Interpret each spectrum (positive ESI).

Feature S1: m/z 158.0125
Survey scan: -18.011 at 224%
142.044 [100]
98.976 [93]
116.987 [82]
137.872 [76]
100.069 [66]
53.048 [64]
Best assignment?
Likely inorganic or metal-containing ion. This scan alone may not settle the call. (p = 0.78). Retention time: 14.2 min. Collision energy 35.

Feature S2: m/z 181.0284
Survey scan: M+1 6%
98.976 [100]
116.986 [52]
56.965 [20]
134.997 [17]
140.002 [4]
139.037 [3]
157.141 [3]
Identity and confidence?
Likely inorganic or metal-containing ion. (p = 0.80). Retention time: 14.2 min. Collision energy 35.

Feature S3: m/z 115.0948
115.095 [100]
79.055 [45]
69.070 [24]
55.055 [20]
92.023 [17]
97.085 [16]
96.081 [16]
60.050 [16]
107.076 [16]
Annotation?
[M+H]+ of C6H11NO; best candidate, uncertain: Caprolactam, OC1=NCCCCC1. What was isolated is the M+1 isotope of that ion. (p = 0.68) The spectrum may be mixed. Retention time: 14.2 min. Collision energy 35.

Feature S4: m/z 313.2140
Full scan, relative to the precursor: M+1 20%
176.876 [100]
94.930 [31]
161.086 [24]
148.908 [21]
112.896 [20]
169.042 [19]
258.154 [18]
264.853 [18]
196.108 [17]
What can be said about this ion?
Composition C16H34KO3+; not identified further. This ion alone may not settle the call. Much of the strong signal is not assigned to this ion. Retention time: 14.2 min. Collision energy 35.

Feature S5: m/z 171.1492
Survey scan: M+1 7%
72.045 [100] C3H6NO+ (C6H13N lost)
171.150 [63] C9H19N2O+ (precursor)
55.055 [38] C4H7+
89.071 [36] C3H9N2O+ (C6H10 lost)
112.896 [23]
83.086 [23] C6H11+ (C3H8N2O lost)
88.866 [23]
94.930 [22]
110.854 [15]
117.086 [15]
What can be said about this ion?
[M+H]+ of C9H18N2O; best candidate, uncertain: 3-Cyclohexyl-1,1-dimethylurea, CN(C)C(=O)NC1CCCCC1. (p = 0.60). Retention time: 14.2 min. Collision energy 35.
Possible structures for C9H18N2O [M+H]+ (probability): 3-Cyclohexyl-1,1-dimethylurea, CN(C)C(=O)NC1CCCCC1 (0.60) | N,N,4,4,6-pentamethyl-5,6-dihydro-1,3-oxazin-2-amine, CC1CC(C)(C)N=C(N(C)C)O1 (0.05) | other (0.35)

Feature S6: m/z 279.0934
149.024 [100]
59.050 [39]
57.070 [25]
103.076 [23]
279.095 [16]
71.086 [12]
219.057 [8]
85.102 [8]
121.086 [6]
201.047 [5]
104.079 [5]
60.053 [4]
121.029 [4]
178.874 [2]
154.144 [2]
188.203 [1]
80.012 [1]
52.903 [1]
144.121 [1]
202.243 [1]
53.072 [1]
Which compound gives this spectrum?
Tentative composition C18H16OP+. Much of the strong signal is not assigned to this ion. The spectrum may be mixed. Retention time: 14.2 min. Collision energy 35.

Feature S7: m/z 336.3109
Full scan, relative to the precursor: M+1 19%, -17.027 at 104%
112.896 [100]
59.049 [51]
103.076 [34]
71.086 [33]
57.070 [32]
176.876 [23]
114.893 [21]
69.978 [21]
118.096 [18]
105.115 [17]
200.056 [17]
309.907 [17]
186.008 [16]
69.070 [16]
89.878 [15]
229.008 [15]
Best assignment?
Tentative composition C18H42NO4+. This scan alone may not settle the call. Much of the strong signal is not assigned to this ion. Retention time: 14.3 min. Collision energy 35.

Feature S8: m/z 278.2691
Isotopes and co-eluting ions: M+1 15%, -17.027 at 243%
59.050 [100] C3H7O+
103.076 [77] C5H11O2+
57.070 [37] C4H9+
71.086 [31] C5H11+
85.102 [27] C6H13+
121.086 [12] C5H13O3+
149.024 [11]
219.058 [3]
83.086 [2]
76.080 [2]
70.996 [2]
99.109 [2]
158.914 [2]
What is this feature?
[M+NH4]+ of C15H32O3; a weak lead is 1-[2-(2-methoxyethoxy)ethoxy]decane, CCCCCCCCCCOCCOCCOC or something close to it. Likely class: Organooxygen compounds. (p = 0.52). Retention time: 14.3 min. Collision energy 35.
Possible structures for C15H32O3 [M+NH4]+ (probability): 1-[2-(2-methoxyethoxy)ethoxy]decane, CCCCCCCCCCOCCOCCOC (0.52) | 2-(1-decoxypropan-2-yloxy)ethanol, CCCCCCCCCCOCC(C)OCCO (0.04) | other (0.44)

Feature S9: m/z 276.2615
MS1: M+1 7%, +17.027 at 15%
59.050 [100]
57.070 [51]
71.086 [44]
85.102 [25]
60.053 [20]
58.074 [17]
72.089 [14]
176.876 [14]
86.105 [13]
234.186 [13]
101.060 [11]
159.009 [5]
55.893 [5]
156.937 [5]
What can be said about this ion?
C16H35O3+; most likely C16H34O3 as [M+H]+. No structure assigned. What was isolated is the M+1 isotope of that ion. (p = 0.91). Retention time: 14.3 min. Collision energy 35.

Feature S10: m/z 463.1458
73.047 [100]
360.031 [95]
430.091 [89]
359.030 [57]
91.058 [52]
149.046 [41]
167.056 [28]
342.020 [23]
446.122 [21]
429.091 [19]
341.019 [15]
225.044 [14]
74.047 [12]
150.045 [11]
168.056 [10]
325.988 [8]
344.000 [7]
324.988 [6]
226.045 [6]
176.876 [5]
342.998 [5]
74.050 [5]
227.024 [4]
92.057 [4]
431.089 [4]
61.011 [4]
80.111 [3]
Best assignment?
Likely siloxane background ion. (p = 0.95). Retention time: 14.3 min. Collision energy 35.

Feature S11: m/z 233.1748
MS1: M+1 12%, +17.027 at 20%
57.034 [100] C3H5O+
59.050 [39] C3H7O+
176.876 [11]
198.887 [7]
200.830 [7]
62.981 [7]
What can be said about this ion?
Tentative composition C12H25O4+. (p = 0.88). Retention time: 14.3 min. Collision energy 35.
Possible structures (probability): CC(O)COC(C)COCC(C)OCC(C)O as [M+H-H2O]+ (0.04) | Tetrapropylene glycol, CC(O)COC(C)COC(C)COC(C)CO as [M+H-H2O]+ (0.04) | CC=COCC(C)OCC(C)OCC(C)O as [M+H]+ (0.03) | other (0.89)

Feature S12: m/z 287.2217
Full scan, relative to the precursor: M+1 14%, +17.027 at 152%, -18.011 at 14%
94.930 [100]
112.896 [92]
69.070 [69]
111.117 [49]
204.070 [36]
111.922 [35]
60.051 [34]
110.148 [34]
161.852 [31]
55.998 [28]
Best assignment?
Composition C16H31O4+; not identified further. This scan alone may not settle the call. Much of the strong signal is not assigned to this ion. Retention time: 14.3 min. Collision energy 35.

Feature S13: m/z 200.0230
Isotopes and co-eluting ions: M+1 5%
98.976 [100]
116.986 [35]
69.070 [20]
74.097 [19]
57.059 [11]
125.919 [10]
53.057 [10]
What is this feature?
Likely inorganic or metal-containing ion. (p = 0.80). Retention time: 14.3 min. Collision energy 35.

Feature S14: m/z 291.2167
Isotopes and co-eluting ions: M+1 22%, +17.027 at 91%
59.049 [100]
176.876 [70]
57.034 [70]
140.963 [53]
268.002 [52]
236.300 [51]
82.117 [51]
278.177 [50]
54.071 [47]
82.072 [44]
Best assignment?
Tentative composition C15H31O5+. Much of the strong signal is not assigned to this ion. Retention time: 14.3 min. Collision energy 35.

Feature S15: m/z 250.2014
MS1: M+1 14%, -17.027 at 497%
57.034 [100] C3H5O+
59.050 [44] C3H7O+
176.876 [15]
99.081 [15] C6H11O+
94.930 [11]
112.896 [11]
204.260 [10]
138.979 [9]
190.058 [9]
211.107 [9]
103.069 [8]
161.953 [8]
169.219 [8]
161.880 [7]
140.137 [7]
What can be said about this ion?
Tentative composition C12H28NO4+. This ion alone may not settle the call. (p = 0.86). Retention time: 14.3 min. Collision energy 35.

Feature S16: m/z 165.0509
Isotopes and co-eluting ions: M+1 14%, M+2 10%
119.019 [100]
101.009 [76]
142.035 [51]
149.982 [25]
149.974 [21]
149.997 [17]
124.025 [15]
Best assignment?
Probably not a sample metabolite as such: magnesium adduct ion, MgC6H9N2O2+. (p = 0.65). Retention time: 14.3 min. Collision energy 35.

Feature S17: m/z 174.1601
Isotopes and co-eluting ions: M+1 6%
100.076 [100] C5H10NO+ (C3H10N2 lost)
174.161 [18] C8H20N3O+ (precursor)
58.066 [10] C3H8N+
157.134 [10] C8H17N2O+ (NH3 lost)
72.045 [7] C3H6NO+
156.150 [7] C8H18N3+ (H2O lost)
61.945 [1]
Identity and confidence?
[M+H]+ of C8H19N3O; best candidate, uncertain: N-[3-(3-aminopropylamino)propyl]acetamide, CC(=O)NCCCNCCCN. Likely class: Carboxylic acids and derivatives. (p = 0.52). Retention time: 14.3 min. Collision energy 35.
Possible structures for C8H19N3O [M+H]+ (probability): N-[3-(3-aminopropylamino)propyl]acetamide, CC(=O)NCCCNCCCN (0.52) | other (0.48)

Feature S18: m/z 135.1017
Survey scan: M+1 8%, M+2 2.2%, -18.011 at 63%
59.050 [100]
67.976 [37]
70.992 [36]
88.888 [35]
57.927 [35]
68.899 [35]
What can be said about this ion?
C6H15O3+; most likely C6H14O3 as [M+H]+. No structure assigned. Much of the strong signal is not assigned to this ion. Retention time: 14.3 min. Collision energy 35.

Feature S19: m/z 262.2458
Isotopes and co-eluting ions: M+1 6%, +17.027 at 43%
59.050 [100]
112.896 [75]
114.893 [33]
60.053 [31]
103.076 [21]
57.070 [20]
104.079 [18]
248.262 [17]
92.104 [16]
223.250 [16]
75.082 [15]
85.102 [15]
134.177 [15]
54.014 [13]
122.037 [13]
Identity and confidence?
Composition C15H33O3+; not identified further. What was isolated is the M+1 isotope of that ion. Retention time: 14.3 min. Collision energy 35.

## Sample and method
Species: Vibrio cholerae
Instrument: Thermo Fusion Orbitrap
Sample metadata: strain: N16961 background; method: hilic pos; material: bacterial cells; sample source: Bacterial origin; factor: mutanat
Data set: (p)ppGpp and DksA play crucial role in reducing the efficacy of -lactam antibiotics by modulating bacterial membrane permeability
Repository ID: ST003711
